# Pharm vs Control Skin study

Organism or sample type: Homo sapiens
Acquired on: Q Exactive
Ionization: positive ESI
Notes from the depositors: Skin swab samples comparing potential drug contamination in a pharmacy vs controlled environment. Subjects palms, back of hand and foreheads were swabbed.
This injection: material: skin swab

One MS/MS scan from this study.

{"Spectrum": "S1", "PrecMz": 316.1757, "ChargeState": "1+", "RtSeconds": 209, "msms": [[71.050, 14, "C4H7O+"], [81.070, 8, "C6H9+"], [93.070, 7, "C7H9+"], [99.044, 43, "C5H7O2+"], [107.049, 100, "C7H7O+"], [107.085, 5, "C8H11+"], [108.053, 59], [123.081, 9, "C8H11O+ (loss of C7H15NO5)"], [127.112, 16, "C8H15O+ (loss of C7H11NO5)"], [133.065, 57, "C9H9O+ (loss of C6H17NO5)"], [134.068, 44], [135.081, 9, "C9H11O+ (loss of C6H15NO5)"], [147.117, 6, "C11H15+ (loss of C4H11NO6)"], [155.107, 20, "C9H15O2+ (loss of C6H11NO4)"], [165.091, 5, "C10H13O2+ (loss of C5H13NO4)"], [167.108, 6], [177.091, 7], [183.102, 18, "C10H15O3+ (loss of C5H11NO3)"], [193.122, 5, "C12H17O2+ (loss of C3H9NO4)"], [195.102, 34, "C11H15O3+ (loss of C4H11NO3)"], [217.124, 5, "C14H17O2+ (loss of CH9NO4)"], [221.153, 6], [235.132, 6, "C14H19O3+ (loss of CH7NO3)"], [245.153, 6], [263.165, 14], [281.175, 89], [284.101, 7], [299.150, 11, "C15H23O6+ (loss of NH3)"]]}
Annotation: Tentative composition C15H26NO6+.
